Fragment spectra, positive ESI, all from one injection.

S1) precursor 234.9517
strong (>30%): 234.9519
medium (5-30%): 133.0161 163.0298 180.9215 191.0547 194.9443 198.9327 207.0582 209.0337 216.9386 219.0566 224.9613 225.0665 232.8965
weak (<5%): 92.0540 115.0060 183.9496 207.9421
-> Precursor loses HCN to 207.9421, 3 H2O to 180.9215. Retention time: 1.0 min.

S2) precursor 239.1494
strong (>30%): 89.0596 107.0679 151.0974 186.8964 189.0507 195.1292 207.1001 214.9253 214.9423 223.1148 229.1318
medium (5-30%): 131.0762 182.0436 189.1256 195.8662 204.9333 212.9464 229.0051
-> Fragments with one fitting formula: 89.0596 C4H9O2+. Commonly read as 89.0596 (polyethylene glycol unit), though other structures fit. Retention time: 1.1 min.

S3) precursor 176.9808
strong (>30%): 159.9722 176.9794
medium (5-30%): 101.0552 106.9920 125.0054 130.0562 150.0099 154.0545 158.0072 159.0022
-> Reads as inorganic or metal-containing ion. This scan alone may not settle the call. Estimated probability 0.75. Retention time: 1.4 min.

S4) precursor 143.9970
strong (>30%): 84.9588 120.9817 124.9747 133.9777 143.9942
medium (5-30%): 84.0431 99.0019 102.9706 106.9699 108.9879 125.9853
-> Reads as inorganic or metal-containing ion. Estimated probability 0.80. Retention time: 1.6 min.

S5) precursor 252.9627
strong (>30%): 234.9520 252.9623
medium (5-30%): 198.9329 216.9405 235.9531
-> Reads as inorganic or metal-containing ion. Estimated probability 0.80. Retention time: 1.9 min.

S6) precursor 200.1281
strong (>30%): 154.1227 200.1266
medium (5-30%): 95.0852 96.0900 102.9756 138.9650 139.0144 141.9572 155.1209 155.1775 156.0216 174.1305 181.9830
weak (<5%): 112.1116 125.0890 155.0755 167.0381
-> Likely formula C10H17NO3 ([M+H]+, ion C10H18NO3+). Class: Carboxylic acids and derivatives. This scan alone may not settle the call. Estimated probability 0.89. Retention time: 2.1 min.
Peak formulas, by exact mass: 200.1266: C10H18NO3+ (precursor); 154.1227: C9H16NO+ loss of CH2O2; 112.1116: C7H14N+ loss of C3H4O3; 95.0852: C7H11+ loss of C3H7NO3

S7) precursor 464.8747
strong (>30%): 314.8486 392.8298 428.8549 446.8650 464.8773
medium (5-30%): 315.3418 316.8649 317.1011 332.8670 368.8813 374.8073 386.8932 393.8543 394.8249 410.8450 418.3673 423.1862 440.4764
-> Precursor loses H2O to 446.8650, 2 H2O to 428.8549, 3 H2O to 410.8450. Retention time: 2.2 min.

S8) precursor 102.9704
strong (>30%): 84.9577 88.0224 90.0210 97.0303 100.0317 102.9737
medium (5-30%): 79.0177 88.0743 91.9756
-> Reads as inorganic or metal-containing ion. This scan alone may not settle the call. Estimated probability 0.69. Retention time: 2.4 min.

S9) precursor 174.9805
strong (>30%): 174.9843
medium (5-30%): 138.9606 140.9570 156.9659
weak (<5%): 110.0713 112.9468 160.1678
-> Reads as inorganic or metal-containing ion. This scan alone may not settle the call. Estimated probability 0.61. Retention time: 4.2 min.

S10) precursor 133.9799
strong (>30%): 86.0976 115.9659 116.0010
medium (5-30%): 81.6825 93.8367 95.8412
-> Probably not a sample metabolite as such: calcium adduct ion, CaC4H2N2O+. Estimated probability 0.65. Retention time: 4.2 min.

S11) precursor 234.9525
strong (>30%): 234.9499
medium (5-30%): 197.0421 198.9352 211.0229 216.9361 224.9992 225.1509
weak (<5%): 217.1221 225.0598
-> Reads as inorganic or metal-containing ion. This scan alone may not settle the call. Estimated probability 0.78. Retention time: 4.2 min.

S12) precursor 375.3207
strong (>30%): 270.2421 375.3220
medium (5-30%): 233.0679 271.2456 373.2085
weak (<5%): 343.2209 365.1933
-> Likely CCCCCCCCCCCC(=O)N(CCO)CCN(CCO)CCO or a close isomer (C20H42N2O4, [M+H]+). This scan alone may not settle the call. Estimated probability 0.70. Retention time: 4.5 min.
Possible structures for C20H42N2O4 [M+H]+ (probability): CCCCCCCCCCCC(=O)N(CCO)CCN(CCO)CCO (0.70); not listed (0.30)
Peak formulas, by exact mass: 375.3220: C20H43N2O4+ (precursor); 270.2421: C16H32NO2+ loss of C4H11NO2

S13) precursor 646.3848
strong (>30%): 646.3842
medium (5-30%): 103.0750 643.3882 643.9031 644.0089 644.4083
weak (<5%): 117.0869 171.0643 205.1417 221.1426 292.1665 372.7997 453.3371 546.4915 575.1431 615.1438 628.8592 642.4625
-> Unassigned. Retention time: 4.6 min.

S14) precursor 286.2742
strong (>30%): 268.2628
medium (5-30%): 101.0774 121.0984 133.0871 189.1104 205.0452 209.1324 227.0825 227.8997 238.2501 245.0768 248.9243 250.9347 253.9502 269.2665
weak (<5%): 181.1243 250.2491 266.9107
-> The ion is C17H36NO2+. This scan alone may not settle the call. Estimated probability 0.94. Retention time: 5.2 min.
Peak formulas, by exact mass: 268.2628: C17H34NO+ loss of H2O

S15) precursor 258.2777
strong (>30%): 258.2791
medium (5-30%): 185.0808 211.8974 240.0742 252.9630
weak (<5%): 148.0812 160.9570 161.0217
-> Tentative composition C16H36NO+. This scan alone may not settle the call. Retention time: 5.6 min.

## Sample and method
Organism or sample type: Homo sapiens
Instrument: maXis
This injection: method: C18 reverse phase, ESI positive, maXis; material: facial skin swab; clinical group: healthy; extract: ethanol-water 1:1
Data set: Shiseido skin samples
Keywords: skin, beauty products
